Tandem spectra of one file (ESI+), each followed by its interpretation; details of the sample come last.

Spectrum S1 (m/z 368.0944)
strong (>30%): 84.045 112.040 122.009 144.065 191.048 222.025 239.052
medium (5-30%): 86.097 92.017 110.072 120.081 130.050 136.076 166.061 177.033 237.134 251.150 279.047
Likely formula C12H21N3O6S2 ([M+H]+, ion C12H22N3O6S2+). Confidence 0.76. Retention 2.6 min.
Assigned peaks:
- 84.045 C4H6NO+
- 86.097 C5H12N+
- 92.017 C2H6NOS+
- 110.072 C5H8N3+
- 112.040 C5H6NO2+
- 120.081 C8H10N+
- 130.050 C5H8NO3+
- 136.076 C8H10NO+
- 144.065 C6H10NO3+
- 166.061 C7H8N3O2+
- 177.033 C5H9N2O3S+
- 191.048 C6H11N2O3S+
- 222.025 C7H12NO3S2+
- 237.134 C10H21O6+
- 239.052 C7H15N2O3S2+
- 279.047 C9H15N2O4S2+

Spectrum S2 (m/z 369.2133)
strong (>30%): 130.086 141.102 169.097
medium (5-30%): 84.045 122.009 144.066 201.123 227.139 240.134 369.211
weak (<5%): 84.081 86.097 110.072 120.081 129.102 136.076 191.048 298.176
Likely formula C17H28N4O5 ([M+H]+, ion C17H29N4O5+). Confidence 0.82. Retention 2.6 min.
Assigned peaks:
- 84.045 C4H6NO+
- 84.081 C5H10N+
- 86.097 C5H12N+
- 110.072 C5H8N3+
- 122.009 C2H4NO5+
- 129.102 C6H13N2O+
- 130.086 C6H12NO2+
- 141.102 C7H13N2O+
- 144.066 C6H10NO3+
- 169.097 C8H13N2O2+
- 201.123 C9H17N2O3+
- 227.139 C11H19N2O3+
- 240.134 C11H18N3O3+
- 369.211 C17H29N4O5+ precursor

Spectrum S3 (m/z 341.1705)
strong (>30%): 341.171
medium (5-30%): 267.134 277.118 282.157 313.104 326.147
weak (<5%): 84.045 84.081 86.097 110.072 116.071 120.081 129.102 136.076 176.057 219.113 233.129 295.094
Ranked ion formulas (unconfirmed): C16H25N2O6+ 0.89. If right, neutral C16H24N2O6, [M+H]+. Under C16H25N2O6+: assigned ions: 277.118 C14H17N2O4+, 267.134 C13H19N2O4+, 233.129 C13H17N2O2+, 219.113 C12H15N2O2+, 136.076 C8H10NO+, 129.102 C6H13N2O+, 120.081 C8H10N+, 116.071 C5H10NO2+, 86.097 C5H12N+, 84.081 C5H10N+, 84.045 C4H6NO+. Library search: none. Retention 2.8 min.

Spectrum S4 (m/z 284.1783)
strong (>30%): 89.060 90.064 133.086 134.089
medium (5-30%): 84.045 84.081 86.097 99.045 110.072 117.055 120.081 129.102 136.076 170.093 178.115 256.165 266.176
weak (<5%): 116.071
By mass alone: 136.076 C8H10NO+, 129.102 C6H13N2O+, 120.081 C8H10N+, 110.072 C5H8N3+, 84.045 C4H6NO+. Possible markers: 110.072 (histidine immonium). No formula scored well. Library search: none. Retention 2.8 min.

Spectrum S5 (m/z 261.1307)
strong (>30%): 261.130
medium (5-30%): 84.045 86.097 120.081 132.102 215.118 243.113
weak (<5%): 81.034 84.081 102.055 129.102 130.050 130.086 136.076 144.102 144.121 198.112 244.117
By mass alone: 144.102 C7H14NO2+, 136.076 C8H10NO+, 132.102 C6H14NO2+, 130.086 C6H12NO2+, 129.102 C6H13N2O+, 120.081 C8H10N+, 102.055 C4H8NO2+. Possible markers: 136.076 (tyrosine immonium), 120.081 (phenylalanine immonium). No formula scored well. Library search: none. Retention 2.6 min.

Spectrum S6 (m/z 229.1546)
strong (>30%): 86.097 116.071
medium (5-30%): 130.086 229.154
Tentatively H-Ile-Pro-OH, CCC(C)C(N)C(=O)N1CCCC1C(=O)O or a related isomer (C11H20N2O3, [M+H]+). Likely class: Carboxylic acids and derivatives. Confidence 0.51. Retention 2.5 min.
Assigned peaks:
- 86.097 C5H12N+
- 116.071 C5H10NO2+
- 130.086 C6H12NO2+
- 229.154 C11H21N2O3+ precursor
Ranked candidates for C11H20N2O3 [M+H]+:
- H-Ile-Pro-OH, CCC(C)C(N)C(=O)N1CCCC1C(=O)O 0.18
- Leucylproline, CC(C)CC(N)C(=O)N1CCCC1C(=O)O 0.14
- something else 0.68

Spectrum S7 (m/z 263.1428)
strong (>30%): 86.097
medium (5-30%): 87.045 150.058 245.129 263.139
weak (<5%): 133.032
[M+H]+ of C11H22N2O3S; probably Leu-met, CSCCC(NC(=O)C(N)CC(C)C)C(=O)O or a near isomer. Likely class: Carboxylic acids and derivatives. Confidence 0.75. Retention 2.5 min.
Assigned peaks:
- 86.097 C5H12N+
- 87.045 C4H7O2+
- 150.058 C5H12NO2S+
Ranked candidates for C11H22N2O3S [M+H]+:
- Leu-met, CSCCC(NC(=O)C(N)CC(C)C)C(=O)O 0.25
- H-Ile-Met-OH, CCC(C)C(N)C(=O)NC(CCSC)C(=O)O 0.07
- something else 0.68

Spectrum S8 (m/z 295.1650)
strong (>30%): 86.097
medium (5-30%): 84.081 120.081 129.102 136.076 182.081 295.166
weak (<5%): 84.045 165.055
Tentatively H-Leu-Tyr-OH, CC(C)CC(N)C(=O)NC(Cc1ccc(O)cc1)C(=O)O or a related isomer (C15H22N2O4, [M+H]+). Likely class: Carboxylic acids and derivatives. Confidence 0.56. Retention 2.5 min.
Assigned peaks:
- 84.081 C5H10N+
- 86.097 C5H12N+
- 120.081 C8H10N+
- 129.102 C6H13N2O+
- 136.076 C8H10NO+
- 165.055 C9H9O3+
- 182.081 C9H12NO3+
- 295.166 C15H23N2O4+ precursor
Ranked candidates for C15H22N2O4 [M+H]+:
- H-Leu-Tyr-OH, CC(C)CC(N)C(=O)NC(Cc1ccc(O)cc1)C(=O)O 0.56
- Ile-Tyr, CCC(C)C(N)C(=O)NC(Cc1ccc(O)cc1)C(=O)O 0.11
- something else 0.33

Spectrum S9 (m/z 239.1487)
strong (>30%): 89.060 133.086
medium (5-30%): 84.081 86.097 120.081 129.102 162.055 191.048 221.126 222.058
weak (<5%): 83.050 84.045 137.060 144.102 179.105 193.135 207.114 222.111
By mass alone: 129.102 C6H13N2O+, 120.081 C8H10N+, 89.060 C4H9O2+. Possible markers: 120.081 (phenylalanine immonium), 89.060 (polyethylene glycol unit). No formula scored well. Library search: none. Retention 2.6 min.

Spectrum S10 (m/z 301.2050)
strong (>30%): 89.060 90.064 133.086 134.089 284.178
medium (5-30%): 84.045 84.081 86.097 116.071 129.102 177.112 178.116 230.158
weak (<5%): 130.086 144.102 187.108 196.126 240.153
Losses from the precursor: NH3 to 284.178. By mass alone: 129.102 C6H13N2O+, 89.060 C4H9O2+, 84.045 C4H6NO+. Possible markers: 89.060 (polyethylene glycol unit). No formula scored well. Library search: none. Retention 2.7 min.

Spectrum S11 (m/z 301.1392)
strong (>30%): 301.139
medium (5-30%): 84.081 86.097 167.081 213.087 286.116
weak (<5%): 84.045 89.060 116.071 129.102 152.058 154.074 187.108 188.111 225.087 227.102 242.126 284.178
Best ion formula, uncertain: C13H21N2O6+. Confidence 0.61. Retention 2.1 min.
Assigned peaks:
- 84.045 C4H6NO+
- 84.081 C5H10N+
- 86.097 C5H12N+
- 89.060 C4H9O2+
- 116.071 C5H10NO2+
- 129.102 C6H13N2O+
- 152.058 C7H8N2O2+•
- 154.074 C7H10N2O2+•
- 167.081 C8H11N2O2+
- 187.108 C8H15N2O3+
- 213.087 C9H13N2O4+
- 225.087 C10H13N2O4+
- 227.102 C10H15N2O4+
- 242.126 C11H18N2O4+•
- 286.116 C12H18N2O6+•
- 301.139 C13H21N2O6+ precursor

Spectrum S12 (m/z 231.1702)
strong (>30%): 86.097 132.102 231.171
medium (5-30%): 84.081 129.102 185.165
Tentatively H-Ile-Val-OH, CCC(C)C(N)C(=O)NC(C(=O)O)C(C)C or a related isomer (C11H22N2O3, [M+H]+). Likely class: Carboxylic acids and derivatives. Confidence 0.52. Retention 2.7 min.
Assigned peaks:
- 84.081 C5H10N+
- 86.097 C5H12N+
- 129.102 C6H13N2O+
- 132.102 C6H14NO2+
- 185.165 C10H21N2O+
- 231.171 C11H23N2O3+ precursor

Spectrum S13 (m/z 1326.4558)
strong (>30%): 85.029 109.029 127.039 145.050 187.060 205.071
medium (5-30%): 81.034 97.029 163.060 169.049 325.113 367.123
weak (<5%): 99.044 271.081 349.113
By mass alone: 169.049 C8H9O4+, 163.060 C6H11O5+, 145.050 C6H9O4+, 127.039 C6H7O3+, 109.029 C6H5O2+, 97.029 C5H5O2+, 85.029 C4H5O2+. No formula scored well. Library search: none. Retention 2.4 min.

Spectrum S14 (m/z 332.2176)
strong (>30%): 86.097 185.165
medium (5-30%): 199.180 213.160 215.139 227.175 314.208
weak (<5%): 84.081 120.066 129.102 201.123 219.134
Tentatively Leu-Val-Thr, CC(C)CC(N)C(=O)NC(C(=O)NC(C(=O)O)C(C)O)C(C)C or a related isomer (C15H29N3O5, [M+H]+). Likely class: Polypeptides. Confidence 0.50. Retention 2.3 min.
Assigned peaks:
- 86.097 C5H12N+
- 129.102 C6H13N2O+
- 185.165 C10H21N2O+
- 199.180 C11H23N2O+
- 213.160 C11H21N2O2+
- 215.139 C10H19N2O3+
- 227.175 C12H23N2O2+
- 314.208 C15H28N3O4+
Ranked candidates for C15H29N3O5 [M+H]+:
- Leu-Val-Thr, CC(C)CC(N)C(=O)NC(C(=O)NC(C(=O)O)C(C)O)C(C)C 0.09
- Val-Leu-Thr, CC(C)CC(NC(=O)C(N)C(C)C)C(=O)NC(C(=O)O)C(C)O 0.05
- Ile-Val-Thr, CCC(C)C(N)C(=O)NC(C(=O)NC(C(=O)O)C(C)O)C(C)C 0.04
- something else 0.82

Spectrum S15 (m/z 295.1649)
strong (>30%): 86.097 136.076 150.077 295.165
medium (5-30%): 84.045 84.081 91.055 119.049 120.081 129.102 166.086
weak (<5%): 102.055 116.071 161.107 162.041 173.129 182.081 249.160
[M+H]+ of C15H22N2O4; probably H-Tyr-Ile-OH, CCC(C)C(NC(=O)C(N)Cc1ccc(O)cc1)C(=O)O or a near isomer. Likely class: Carboxylic acids and derivatives. Confidence 0.89. Retention 2.9 min.
Assigned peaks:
- 84.045 C4H6NO+
- 84.081 C5H10N+
- 86.097 C5H12N+
- 91.055 C7H7+
- 119.049 C8H7O+
- 120.081 C8H10N+
- 129.102 C6H13N2O+
- 136.076 C8H10NO+
- 161.107 C10H13N2+
- 166.086 C9H12NO2+
- 182.081 C9H12NO3+
- 249.160 C14H21N2O2+
- 295.165 C15H23N2O4+ precursor
Ranked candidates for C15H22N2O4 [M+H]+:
- H-Tyr-Ile-OH, CCC(C)C(NC(=O)C(N)Cc1ccc(O)cc1)C(=O)O 0.15
- H-Tyr-Leu-OH, CC(C)CC(NC(=O)C(N)Cc1ccc(O)cc1)C(=O)O 0.09
- something else 0.76

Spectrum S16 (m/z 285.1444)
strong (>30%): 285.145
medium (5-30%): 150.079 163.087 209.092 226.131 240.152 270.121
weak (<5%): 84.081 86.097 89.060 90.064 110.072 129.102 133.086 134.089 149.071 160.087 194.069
[M+H]+ of C13H20N2O5; best candidate, uncertain: Palythene, CC=CNC1=C(OC)C(=NCC(=O)O)CC(O)(CO)C1. Confidence 0.70. Retention 2.3 min.
Assigned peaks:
- 84.081 C5H10N+
- 86.097 C5H12N+
- 89.060 C4H9O2+
- 129.102 C6H13N2O+
- 149.071 C8H9N2O+
- 150.079 C8H10N2O+•
- 163.087 C9H11N2O+
- 194.069 C9H10N2O3+•
- 209.092 C10H13N2O3+
- 226.131 C11H18N2O3+•
- 270.121 C12H18N2O5+•
- 285.145 C13H21N2O5+ precursor
Ranked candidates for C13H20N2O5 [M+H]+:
- Palythene, CC=CNC1=C(OC)C(=NCC(=O)O)CC(O)(CO)C1 0.70
- something else 0.30

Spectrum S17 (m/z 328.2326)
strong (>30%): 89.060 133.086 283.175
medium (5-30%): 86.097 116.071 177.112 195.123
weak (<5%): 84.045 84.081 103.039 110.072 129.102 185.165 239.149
[M+NH4]+ of C14H30O7; best candidate, uncertain: CCOCCOCCOCCOCCOCCOCCO. Likely class: Organooxygen compounds. Confidence 0.62. Retention 2.8 min.
Assigned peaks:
- 89.060 C4H9O2+
- 177.112 C8H17O4+
- 195.123 C8H19O5+
- 239.149 C10H23O6+
- 283.175 C12H27O7+
Ranked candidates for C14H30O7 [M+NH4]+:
- CCOCCOCCOCCOCCOCCOCCO 0.62
- something else 0.38

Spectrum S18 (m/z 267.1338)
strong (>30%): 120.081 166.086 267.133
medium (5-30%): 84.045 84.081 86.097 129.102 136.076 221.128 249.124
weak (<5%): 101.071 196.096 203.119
[M+H]+ of C13H18N2O4; probably H-Thr-Phe-OH, CC(O)C(N)C(=O)NC(Cc1ccccc1)C(=O)O or a near isomer. Likely class: Carboxylic acids and derivatives. Confidence 0.73. Retention 2.5 min.
Assigned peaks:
- 84.045 C4H6NO+
- 84.081 C5H10N+
- 86.097 C5H12N+
- 101.071 C4H9N2O+
- 120.081 C8H10N+
- 129.102 C6H13N2O+
- 136.076 C8H10NO+
- 166.086 C9H12NO2+
- 221.128 C12H17N2O2+
- 249.124 C13H17N2O3+
- 267.133 C13H19N2O4+ precursor
Ranked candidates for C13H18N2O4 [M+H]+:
- H-Thr-Phe-OH, CC(O)C(N)C(=O)NC(Cc1ccccc1)C(=O)O 0.29
- something else 0.71

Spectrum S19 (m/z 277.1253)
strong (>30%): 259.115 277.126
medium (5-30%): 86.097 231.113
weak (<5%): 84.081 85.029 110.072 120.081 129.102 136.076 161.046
Losses from the precursor: H2O to 259.115. Ranked ion formulas (unconfirmed): C16H21O2S+ 0.43. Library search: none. Retention 2.2 min.

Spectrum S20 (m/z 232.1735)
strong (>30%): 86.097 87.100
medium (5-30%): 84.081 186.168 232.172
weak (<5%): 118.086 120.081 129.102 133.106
[M+H]+ of C11H22N2O3; probably H-Ile-Val-OH, CCC(C)C(N)C(=O)NC(C(=O)O)C(C)C or a near isomer. Likely class: Carboxylic acids and derivatives. What was isolated is the M+1 isotope of that ion. Confidence 0.76. Retention 2.3 min.

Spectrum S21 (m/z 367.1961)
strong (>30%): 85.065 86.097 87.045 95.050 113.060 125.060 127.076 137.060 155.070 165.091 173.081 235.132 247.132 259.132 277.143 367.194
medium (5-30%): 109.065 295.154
Likely formula C15H28N4O5 ([M+Na]+, ion C15H28N4NaO5+). This ion alone may not settle the call. Confidence 0.79. Retention 2.7 min.
Assigned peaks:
- 85.065 C5H9O+
- 86.097 C5H12N+
- 87.045 C4H7O2+
- 95.050 C6H7O+
- 109.065 C7H9O+
- 113.060 C6H9O2+
- 125.060 C7H9O2+
- 127.076 C7H11O2+
- 137.060 C8H9O2+
- 155.070 C8H11O3+
- 165.091 C10H13O2+
- 247.132 C13H17N3O2+•
- 259.132 C14H17N3O2+•
- 367.194 C15H28N4NaO5+ precursor

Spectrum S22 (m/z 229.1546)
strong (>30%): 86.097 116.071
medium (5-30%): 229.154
Tentatively H-Ile-Pro-OH, CCC(C)C(N)C(=O)N1CCCC1C(=O)O or a related isomer (C11H20N2O3, [M+H]+). Likely class: Carboxylic acids and derivatives. Confidence 0.51. Retention 2.1 min.
Assigned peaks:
- 86.097 C5H12N+
- 116.071 C5H10NO2+
- 229.154 C11H21N2O3+ precursor
Ranked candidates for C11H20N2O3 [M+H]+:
- H-Ile-Pro-OH, CCC(C)C(N)C(=O)N1CCCC1C(=O)O 0.18
- Leucylproline, CC(C)CC(N)C(=O)N1CCCC1C(=O)O 0.14
- something else 0.68

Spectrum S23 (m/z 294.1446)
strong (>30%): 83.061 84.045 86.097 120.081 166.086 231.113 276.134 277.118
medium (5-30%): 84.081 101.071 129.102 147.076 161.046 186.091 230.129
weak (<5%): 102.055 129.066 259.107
Tentatively Gln-Phe, NC(=O)CCC(N)C(=O)NC(Cc1ccccc1)C(=O)O or a related isomer (C14H19N3O4, [M+H]+). Likely class: Carboxylic acids and derivatives. Confidence 0.67. Retention 2.4 min.
Assigned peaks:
- 83.061 C4H7N2+
- 84.045 C4H6NO+
- 84.081 C5H10N+
- 86.097 C5H12N+
- 101.071 C4H9N2O+
- 102.055 C4H8NO2+
- 120.081 C8H10N+
- 129.066 C5H9N2O2+
- 129.102 C6H13N2O+
- 147.076 C5H11N2O3+
- 166.086 C9H12NO2+
- 186.091 C12H12NO+
- 230.129 C13H16N3O+
- 231.113 C13H15N2O2+
- 259.107 C14H15N2O3+
- 276.134 C14H18N3O3+
- 277.118 C14H17N2O4+
Ranked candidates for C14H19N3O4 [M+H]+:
- Gln-Phe, NC(=O)CCC(N)C(=O)NC(Cc1ccccc1)C(=O)O 0.67
- something else 0.33

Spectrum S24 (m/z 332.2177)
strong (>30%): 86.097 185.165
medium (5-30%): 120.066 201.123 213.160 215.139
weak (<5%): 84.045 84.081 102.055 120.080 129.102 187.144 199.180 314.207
Tentatively Leu-Val-Thr, CC(C)CC(N)C(=O)NC(C(=O)NC(C(=O)O)C(C)O)C(C)C or a related isomer (C15H29N3O5, [M+H]+). Likely class: Polypeptides. Confidence 0.50. Retention 2.8 min.
Assigned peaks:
- 86.097 C5H12N+
- 102.055 C4H8NO2+
- 120.066 C4H10NO3+
- 185.165 C10H21N2O+
- 201.123 C9H17N2O3+
- 213.160 C11H21N2O2+
- 215.139 C10H19N2O3+
Ranked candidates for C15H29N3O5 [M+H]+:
- Leu-Val-Thr, CC(C)CC(N)C(=O)NC(C(=O)NC(C(=O)O)C(C)O)C(C)C 0.09
- Val-Leu-Thr, CC(C)CC(NC(=O)C(N)C(C)C)C(=O)NC(C(=O)O)C(C)O 0.05
- Ile-Val-Thr, CCC(C)C(N)C(=O)NC(C(=O)NC(C(=O)O)C(C)O)C(C)C 0.04
- something else 0.82

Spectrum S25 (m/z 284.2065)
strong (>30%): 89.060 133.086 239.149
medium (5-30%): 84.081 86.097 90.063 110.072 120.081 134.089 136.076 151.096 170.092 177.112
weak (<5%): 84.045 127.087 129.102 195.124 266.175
Likely formula C12H26O6 ([M+NH4]+, ion C12H30NO6+). Likely class: Organooxygen compounds. Confidence 0.84. Retention 2.4 min.
Assigned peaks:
- 89.060 C4H9O2+
- 151.096 C6H15O4+
- 239.149 C10H23O6+

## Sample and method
Source given for the study: environmental samples
Mass spectrometer: Q Exactive
Material: seawater dissolved organic matter
Method: DDA acquisition, positive mode
Title: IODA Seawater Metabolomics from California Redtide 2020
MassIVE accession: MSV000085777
